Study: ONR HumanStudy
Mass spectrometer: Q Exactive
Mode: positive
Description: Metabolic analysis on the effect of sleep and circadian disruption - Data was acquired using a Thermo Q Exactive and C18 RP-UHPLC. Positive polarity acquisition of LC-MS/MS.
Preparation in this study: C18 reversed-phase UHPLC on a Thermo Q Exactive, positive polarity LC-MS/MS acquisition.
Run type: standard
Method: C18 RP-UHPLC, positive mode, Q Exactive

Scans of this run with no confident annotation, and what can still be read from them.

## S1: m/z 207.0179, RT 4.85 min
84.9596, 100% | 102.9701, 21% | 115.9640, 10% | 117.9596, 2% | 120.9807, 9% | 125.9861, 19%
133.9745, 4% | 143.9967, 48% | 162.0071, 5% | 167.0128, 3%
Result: Reads as inorganic or metal-containing ion.

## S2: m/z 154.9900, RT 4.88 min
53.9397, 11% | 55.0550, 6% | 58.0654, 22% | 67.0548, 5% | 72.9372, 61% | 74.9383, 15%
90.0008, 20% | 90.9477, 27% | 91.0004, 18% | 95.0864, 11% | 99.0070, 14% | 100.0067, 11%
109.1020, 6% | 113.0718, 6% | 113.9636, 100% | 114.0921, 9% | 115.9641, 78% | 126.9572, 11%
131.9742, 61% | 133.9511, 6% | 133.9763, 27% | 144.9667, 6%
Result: Reads as inorganic or metal-containing ion.

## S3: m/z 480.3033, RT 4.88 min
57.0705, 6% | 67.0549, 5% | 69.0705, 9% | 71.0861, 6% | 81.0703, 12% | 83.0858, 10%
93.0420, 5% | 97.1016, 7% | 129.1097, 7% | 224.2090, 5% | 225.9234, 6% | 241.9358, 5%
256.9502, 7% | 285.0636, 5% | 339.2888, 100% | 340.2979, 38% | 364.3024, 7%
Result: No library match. Formula candidates: C23H43N3NaO6+ (73% of fragment height).

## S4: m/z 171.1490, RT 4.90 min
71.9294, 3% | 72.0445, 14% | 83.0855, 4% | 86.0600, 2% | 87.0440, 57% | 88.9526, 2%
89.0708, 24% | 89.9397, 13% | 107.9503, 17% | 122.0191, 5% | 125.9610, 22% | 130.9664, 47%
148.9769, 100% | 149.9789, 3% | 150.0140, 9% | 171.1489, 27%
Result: Ion formula probably C9H19N2O+. Much of the strong signal is not assigned to this ion.

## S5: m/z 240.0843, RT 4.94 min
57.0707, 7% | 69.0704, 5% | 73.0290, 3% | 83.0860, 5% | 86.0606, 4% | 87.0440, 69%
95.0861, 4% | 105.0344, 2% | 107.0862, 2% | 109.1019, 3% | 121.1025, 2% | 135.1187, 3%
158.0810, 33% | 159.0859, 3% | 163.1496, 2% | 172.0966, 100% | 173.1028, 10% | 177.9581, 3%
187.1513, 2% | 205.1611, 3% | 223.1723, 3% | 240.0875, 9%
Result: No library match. Formula: undetermined.

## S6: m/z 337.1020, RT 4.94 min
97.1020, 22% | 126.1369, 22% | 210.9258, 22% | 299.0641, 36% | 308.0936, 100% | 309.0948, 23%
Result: Ion formula probably C27H13+. May be an in-source fragment.

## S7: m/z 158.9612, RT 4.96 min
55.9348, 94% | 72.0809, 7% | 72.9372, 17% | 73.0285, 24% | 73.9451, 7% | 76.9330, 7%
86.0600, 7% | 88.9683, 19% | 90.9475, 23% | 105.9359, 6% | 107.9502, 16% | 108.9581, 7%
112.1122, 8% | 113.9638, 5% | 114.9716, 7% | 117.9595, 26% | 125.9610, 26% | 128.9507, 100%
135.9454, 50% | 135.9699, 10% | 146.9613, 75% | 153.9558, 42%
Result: Reads as inorganic or metal-containing ion.

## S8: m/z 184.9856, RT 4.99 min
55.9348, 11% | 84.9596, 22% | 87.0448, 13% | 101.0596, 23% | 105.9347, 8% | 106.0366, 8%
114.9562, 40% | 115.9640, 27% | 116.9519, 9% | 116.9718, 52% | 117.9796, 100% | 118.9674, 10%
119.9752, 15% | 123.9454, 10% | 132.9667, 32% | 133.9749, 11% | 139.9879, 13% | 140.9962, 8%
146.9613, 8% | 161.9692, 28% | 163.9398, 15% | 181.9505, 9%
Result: Reads as inorganic or metal-containing ion.
